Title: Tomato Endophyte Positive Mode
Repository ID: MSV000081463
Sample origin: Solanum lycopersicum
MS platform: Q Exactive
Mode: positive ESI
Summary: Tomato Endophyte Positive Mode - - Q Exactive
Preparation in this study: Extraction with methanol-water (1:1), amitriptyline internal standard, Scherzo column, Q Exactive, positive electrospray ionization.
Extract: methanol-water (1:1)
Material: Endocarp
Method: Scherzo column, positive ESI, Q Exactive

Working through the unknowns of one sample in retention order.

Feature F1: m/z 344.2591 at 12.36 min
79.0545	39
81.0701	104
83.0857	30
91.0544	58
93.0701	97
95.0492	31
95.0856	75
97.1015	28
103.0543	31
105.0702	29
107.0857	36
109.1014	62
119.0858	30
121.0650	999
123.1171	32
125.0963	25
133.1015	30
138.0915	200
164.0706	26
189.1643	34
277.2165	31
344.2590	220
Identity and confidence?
Tentatively the lipid FA 14:2 amide of tyramine (C22H33NO2, [M+H]+).
Peak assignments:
  344.2590 = C22H34NO2+ (precursor)
  138.0915 = C8H12NO+
  121.0650 = C8H9O+
  109.1014 = C8H13+
  95.0856 = C7H11+
  93.0701 = C7H9+
  91.0544 = C7H7+
  81.0701 = C6H9+

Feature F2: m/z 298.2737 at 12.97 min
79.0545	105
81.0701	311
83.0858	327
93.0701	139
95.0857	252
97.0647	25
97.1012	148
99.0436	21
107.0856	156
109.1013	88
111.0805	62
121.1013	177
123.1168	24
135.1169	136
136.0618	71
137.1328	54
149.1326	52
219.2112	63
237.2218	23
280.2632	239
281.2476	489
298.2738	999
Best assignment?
Tentatively the lipid NAE 16:1 (C18H35NO2, [M+H]+).
Peak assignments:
  298.2738 = C18H36NO2+ (precursor)
  281.2476 = C18H33O2+ (loss of NH3)
  280.2632 = C18H34NO+ (loss of H2O)
  237.2218 = C16H29O+ (loss of C2H7NO)
  219.2112 = C16H27+ (loss of C2H9NO2)
  149.1326 = C11H17+
  137.1328 = C10H17+
  135.1169 = C10H15+
  123.1168 = C9H15+
  121.1013 = C9H13+
  111.0805 = C7H11O+
  109.1013 = C8H13+
  107.0856 = C8H11+
  99.0436 = C5H7O2+
  97.1012 = C7H13+
  97.0647 = C6H9O+
  95.0857 = C7H11+
  93.0701 = C7H9+
  83.0858 = C6H11+
  81.0701 = C6H9+
  79.0545 = C6H7+

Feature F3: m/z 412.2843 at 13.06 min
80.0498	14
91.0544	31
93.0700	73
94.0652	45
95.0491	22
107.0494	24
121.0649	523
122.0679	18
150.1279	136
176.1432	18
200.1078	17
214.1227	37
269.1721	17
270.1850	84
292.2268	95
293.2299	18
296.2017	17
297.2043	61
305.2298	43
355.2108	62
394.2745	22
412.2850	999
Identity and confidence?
Likely formula C26H37NO3 ([M+H]+, ion C26H38NO3+).
Peak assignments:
  412.2850 = C26H38NO3+ (precursor)
  394.2745 = C26H36NO2+ (loss of H2O)
  292.2268 = C18H30NO2+
  270.1850 = C18H24NO+
  214.1227 = C14H16NO+
  150.1279 = C10H16N+
  121.0649 = C8H9O+
  107.0494 = C7H7O+
  95.0491 = C6H7O+
  94.0652 = C6H8N+
  93.0700 = C7H9+
  91.0544 = C7H7+
